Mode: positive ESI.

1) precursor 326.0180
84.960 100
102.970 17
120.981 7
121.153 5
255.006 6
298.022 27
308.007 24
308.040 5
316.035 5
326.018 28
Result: Precursor loses H2O to 308.007, CO to 298.022. No confident formula. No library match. RT 2.1 min.

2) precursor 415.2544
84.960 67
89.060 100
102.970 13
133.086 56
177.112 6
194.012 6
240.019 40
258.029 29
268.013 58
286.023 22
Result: Likely Nonaethylene glycol, OCCOCCOCCOCCOCCOCCOCCOCCOCCO (C18H38O10, [M+H]+). Some main peaks are unassigned, so the spectrum may be mixed. RT 2.1 min.

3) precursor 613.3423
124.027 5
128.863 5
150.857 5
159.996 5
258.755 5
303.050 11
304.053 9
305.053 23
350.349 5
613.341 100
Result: Ion formula C26H54NaO14+; adduct and structure open. Another ion of the same compound would help confirm this. RT 2.5 min.

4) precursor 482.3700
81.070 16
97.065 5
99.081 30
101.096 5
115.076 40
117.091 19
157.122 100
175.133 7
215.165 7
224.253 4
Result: Likely formula C24H48O8 ([M+NH4]+, ion C24H52NO8+). Class: Organooxygen compounds. Confidence 0.84. RT 4.8 min.
Candidates for C24H48O8 [M+NH4]+, with the chance of each: C=CCOCC(C)OCC(C)OCC(C)OCC(C)OCC(C)OCC(C)OCC(C)O (in silico) (18%); C=CCOC(C)COC(C)COC(C)COC(C)COC(C)COC(C)COC(C)CO (in silico) (3%); something else (79%)
Fragment ions: 175.133 = C9H19O3+; 157.122 = C9H17O2+; 117.091 = C6H13O2+; 115.076 = C6H11O2+; 101.096 = C6H13O+; 99.081 = C6H11O+; 97.065 = C6H9O+; 81.070 = C6H9+

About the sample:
Sample origin: Zea mays, Bacillus subtilis
Acquired on: Q-Exactive
Preparation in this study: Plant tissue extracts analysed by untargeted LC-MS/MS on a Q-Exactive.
Material: root
Time: time point T3
Data set: Corn Time Laps II
